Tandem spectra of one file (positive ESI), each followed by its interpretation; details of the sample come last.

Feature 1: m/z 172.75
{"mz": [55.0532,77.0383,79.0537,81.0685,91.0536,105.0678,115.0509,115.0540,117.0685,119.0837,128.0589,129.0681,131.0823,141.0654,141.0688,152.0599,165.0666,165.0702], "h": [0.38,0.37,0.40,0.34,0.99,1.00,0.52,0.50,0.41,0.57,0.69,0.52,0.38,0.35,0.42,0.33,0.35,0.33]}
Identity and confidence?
No confident formula. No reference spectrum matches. Observed at 23.8 min.

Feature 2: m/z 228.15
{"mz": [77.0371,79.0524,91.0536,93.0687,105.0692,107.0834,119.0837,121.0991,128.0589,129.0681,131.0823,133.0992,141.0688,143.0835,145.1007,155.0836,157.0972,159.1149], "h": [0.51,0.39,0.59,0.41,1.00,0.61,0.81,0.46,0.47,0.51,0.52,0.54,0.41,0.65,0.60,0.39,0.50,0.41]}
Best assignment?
No confident formula. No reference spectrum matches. Observed at 23.9 min.

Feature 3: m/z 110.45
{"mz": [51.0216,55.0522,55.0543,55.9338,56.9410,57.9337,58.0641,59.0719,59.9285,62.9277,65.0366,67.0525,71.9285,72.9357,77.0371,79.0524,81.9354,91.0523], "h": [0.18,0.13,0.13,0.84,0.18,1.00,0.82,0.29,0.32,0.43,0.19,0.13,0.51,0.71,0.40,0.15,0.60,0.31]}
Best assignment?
No confident formula. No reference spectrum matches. Observed at 23.9 min.

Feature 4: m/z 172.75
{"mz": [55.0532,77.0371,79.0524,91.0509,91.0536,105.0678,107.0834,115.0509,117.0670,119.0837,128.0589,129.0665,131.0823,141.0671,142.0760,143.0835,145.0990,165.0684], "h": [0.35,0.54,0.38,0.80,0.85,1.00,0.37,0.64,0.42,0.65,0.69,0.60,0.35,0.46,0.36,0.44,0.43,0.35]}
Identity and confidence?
No confident formula. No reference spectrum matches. Observed at 23.9 min.

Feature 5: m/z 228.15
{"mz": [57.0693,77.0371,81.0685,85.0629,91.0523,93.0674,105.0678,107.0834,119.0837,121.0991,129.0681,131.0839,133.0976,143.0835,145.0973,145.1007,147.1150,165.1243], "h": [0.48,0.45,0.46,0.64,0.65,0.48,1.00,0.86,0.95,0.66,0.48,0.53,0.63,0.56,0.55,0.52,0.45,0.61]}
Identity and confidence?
No confident formula. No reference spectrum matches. Observed at 23.9 min.

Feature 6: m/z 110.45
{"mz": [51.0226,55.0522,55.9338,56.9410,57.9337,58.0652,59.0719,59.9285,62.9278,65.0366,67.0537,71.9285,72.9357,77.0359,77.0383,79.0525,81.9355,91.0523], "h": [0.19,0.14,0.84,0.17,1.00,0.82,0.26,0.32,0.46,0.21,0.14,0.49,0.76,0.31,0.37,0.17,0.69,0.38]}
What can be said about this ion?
No confident formula. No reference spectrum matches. Observed at 23.9 min.

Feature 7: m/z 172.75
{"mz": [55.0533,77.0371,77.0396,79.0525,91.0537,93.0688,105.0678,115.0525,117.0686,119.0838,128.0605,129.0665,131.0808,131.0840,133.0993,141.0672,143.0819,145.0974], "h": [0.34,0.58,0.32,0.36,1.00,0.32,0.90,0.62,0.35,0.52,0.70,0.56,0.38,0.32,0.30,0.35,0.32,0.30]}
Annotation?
No confident formula. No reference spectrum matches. Observed at 23.9 min.

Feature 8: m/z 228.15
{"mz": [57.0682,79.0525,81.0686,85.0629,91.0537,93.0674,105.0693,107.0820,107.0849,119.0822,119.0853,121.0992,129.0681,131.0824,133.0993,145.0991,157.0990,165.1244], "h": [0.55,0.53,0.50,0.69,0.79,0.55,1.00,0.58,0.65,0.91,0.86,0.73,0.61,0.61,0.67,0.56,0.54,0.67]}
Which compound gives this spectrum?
Low-mass fragments fit 119.0853 C9H11+, 107.0820 C3H11N2O2+. No confident formula. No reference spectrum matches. Observed at 23.9 min.

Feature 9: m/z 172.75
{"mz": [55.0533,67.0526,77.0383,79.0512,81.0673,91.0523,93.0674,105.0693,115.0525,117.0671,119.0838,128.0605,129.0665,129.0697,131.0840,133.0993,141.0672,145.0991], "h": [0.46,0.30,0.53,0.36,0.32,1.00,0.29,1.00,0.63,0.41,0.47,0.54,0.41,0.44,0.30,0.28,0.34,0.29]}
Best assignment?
No confident formula. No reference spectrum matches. Observed at 23.9 min.

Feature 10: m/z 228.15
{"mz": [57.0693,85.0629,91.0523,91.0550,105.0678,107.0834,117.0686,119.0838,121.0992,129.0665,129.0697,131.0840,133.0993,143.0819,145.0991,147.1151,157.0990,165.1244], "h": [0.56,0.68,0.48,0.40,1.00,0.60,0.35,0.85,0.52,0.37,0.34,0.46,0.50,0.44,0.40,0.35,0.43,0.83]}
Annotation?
Low-mass fragments fit 129.0697 C10H9+. No confident formula. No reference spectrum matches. Observed at 23.9 min.

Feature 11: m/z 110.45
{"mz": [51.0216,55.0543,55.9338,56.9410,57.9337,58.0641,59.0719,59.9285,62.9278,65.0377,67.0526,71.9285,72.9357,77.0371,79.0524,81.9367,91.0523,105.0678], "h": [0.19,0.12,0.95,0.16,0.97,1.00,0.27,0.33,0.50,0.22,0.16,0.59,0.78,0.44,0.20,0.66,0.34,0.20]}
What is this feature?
No confident formula. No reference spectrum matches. Observed at 23.9 min.

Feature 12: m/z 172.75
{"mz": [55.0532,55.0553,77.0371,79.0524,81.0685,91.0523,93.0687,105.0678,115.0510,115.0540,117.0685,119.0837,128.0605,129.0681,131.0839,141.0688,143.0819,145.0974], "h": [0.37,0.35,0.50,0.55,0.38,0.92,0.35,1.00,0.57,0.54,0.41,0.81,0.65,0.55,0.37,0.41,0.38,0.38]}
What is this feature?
No confident formula. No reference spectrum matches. Observed at 23.9 min.

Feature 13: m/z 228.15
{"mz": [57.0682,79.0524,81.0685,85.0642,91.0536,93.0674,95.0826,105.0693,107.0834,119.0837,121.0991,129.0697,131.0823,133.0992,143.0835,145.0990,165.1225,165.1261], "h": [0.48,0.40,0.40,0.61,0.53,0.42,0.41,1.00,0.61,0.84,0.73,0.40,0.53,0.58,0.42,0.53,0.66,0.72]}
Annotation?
Low-mass fragments fit 129.0697 C10H9+. No confident formula. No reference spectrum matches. Observed at 23.9 min.

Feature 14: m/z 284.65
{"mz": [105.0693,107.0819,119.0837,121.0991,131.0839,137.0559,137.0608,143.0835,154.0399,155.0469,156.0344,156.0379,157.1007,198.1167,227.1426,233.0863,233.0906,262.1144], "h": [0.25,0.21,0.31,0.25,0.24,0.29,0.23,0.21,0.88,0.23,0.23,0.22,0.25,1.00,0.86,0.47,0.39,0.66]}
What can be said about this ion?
No confident formula. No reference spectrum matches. Observed at 23.9 min.

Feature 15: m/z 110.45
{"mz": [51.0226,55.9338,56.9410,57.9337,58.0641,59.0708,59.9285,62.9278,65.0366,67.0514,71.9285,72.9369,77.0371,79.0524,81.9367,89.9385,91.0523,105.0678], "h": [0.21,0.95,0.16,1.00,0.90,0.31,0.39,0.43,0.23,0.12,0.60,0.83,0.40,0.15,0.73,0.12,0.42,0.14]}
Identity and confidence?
No confident formula. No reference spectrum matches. Observed at 23.9 min.

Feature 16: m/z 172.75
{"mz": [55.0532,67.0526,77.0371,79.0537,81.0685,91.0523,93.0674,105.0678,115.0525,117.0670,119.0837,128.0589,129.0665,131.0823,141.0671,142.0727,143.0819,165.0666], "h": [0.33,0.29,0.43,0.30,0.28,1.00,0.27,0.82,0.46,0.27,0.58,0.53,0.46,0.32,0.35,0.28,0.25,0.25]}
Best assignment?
No confident formula. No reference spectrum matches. Observed at 23.9 min.

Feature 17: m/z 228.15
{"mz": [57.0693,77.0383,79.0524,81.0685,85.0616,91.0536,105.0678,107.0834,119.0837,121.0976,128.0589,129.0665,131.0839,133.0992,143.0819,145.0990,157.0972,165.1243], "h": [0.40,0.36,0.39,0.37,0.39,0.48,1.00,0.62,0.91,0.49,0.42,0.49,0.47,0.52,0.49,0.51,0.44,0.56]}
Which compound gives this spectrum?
Low-mass fragments fit 121.0976 C4H13N2O2+, 77.0383 C6H5+. No confident formula. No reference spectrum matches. Observed at 23.9 min.

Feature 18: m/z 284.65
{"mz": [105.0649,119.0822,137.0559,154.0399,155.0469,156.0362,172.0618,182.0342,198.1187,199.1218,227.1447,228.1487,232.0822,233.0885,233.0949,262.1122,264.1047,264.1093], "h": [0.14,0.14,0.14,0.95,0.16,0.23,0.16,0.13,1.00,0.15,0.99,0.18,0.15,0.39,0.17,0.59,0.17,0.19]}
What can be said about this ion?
No confident formula. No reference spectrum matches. Observed at 23.9 min.

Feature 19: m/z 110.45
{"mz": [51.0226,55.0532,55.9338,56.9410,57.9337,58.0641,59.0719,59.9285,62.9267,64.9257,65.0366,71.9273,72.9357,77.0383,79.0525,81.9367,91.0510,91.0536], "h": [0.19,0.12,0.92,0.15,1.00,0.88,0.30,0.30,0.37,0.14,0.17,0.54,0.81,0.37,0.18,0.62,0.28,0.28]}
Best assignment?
No confident formula. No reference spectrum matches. Observed at 23.9 min.

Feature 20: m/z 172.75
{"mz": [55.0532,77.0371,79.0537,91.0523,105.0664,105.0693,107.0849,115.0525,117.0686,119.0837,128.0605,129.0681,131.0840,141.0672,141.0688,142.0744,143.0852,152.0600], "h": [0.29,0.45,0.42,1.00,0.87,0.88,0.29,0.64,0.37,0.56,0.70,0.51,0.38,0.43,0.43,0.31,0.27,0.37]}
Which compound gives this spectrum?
No confident formula. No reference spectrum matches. Observed at 23.9 min.

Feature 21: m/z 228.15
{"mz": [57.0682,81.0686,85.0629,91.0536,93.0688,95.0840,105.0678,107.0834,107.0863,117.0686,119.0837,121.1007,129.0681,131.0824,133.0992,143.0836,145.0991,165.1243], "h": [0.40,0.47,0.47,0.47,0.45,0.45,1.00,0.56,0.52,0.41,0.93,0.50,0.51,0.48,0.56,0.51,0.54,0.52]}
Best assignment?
No confident formula. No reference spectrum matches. Observed at 23.9 min.

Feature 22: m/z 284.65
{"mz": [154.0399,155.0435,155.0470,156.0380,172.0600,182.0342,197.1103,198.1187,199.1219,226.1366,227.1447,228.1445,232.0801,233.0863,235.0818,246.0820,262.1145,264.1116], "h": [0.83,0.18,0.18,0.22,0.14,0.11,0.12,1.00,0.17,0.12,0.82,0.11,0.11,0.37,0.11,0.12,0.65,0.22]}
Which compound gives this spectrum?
No confident formula. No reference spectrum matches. Observed at 23.9 min.

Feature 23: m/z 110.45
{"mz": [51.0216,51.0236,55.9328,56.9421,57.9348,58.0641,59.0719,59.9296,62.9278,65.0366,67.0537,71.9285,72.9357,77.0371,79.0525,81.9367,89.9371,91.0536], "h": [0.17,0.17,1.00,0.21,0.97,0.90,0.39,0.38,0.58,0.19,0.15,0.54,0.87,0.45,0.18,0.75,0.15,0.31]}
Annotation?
No confident formula. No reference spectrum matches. Observed at 23.9 min.

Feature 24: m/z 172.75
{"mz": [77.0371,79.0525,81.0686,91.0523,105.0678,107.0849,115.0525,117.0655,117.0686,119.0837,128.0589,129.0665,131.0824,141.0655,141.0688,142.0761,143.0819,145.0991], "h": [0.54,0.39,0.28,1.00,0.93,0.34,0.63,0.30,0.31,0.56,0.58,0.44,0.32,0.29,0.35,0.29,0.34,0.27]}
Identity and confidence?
No confident formula. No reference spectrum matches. Observed at 23.9 min.

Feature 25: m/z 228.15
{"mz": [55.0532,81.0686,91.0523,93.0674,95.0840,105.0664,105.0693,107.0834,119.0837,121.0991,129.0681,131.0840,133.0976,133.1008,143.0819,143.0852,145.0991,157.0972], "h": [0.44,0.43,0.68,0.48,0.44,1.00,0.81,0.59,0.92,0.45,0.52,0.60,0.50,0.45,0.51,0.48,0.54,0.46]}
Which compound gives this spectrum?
No confident formula. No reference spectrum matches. Observed at 23.9 min.

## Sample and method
Source given for the study: Water
Sample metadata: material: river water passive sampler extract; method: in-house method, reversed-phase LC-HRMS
Keywords: Network
Accession: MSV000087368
